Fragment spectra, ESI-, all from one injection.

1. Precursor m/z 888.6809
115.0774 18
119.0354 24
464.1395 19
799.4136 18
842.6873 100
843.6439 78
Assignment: Tentative composition C49H94NO12-. It comes off at 5.3 min. CE 20.

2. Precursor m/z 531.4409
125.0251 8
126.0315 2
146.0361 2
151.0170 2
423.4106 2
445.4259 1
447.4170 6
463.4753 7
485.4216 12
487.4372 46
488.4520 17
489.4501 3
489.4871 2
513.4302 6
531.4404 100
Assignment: Tentative composition C34H59O4-. A better scan would help confirm this. It comes off at 5.6 min. CE 20.

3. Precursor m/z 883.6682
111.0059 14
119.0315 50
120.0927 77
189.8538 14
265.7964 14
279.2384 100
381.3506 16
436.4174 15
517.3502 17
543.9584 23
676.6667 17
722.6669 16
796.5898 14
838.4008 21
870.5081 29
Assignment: Tentative composition C54H91O9-. Some main peaks are unassigned, so the spectrum may be mixed. It comes off at 6.0 min. CE 20.

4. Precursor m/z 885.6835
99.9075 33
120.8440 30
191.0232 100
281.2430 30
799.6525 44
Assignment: Tentative composition C54H93O9-. It comes off at 6.3 min. CE 20.

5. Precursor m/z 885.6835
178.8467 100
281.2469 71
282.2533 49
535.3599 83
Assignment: Tentative composition C54H93O9-. It comes off at 6.3 min. CE 20.
Fragment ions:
  535.3599 = C31H51O7-
  281.2469 = C18H33O2-

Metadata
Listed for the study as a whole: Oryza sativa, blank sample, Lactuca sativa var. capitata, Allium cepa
Mass spectrometer: Waters Xevo G2 Q-Tof
This injection: biomaterial provider: Hoshi University; organism: Citrus sphaerocarpa; tissue: fruit storage parenchyma(fruit flesh), septum
Project: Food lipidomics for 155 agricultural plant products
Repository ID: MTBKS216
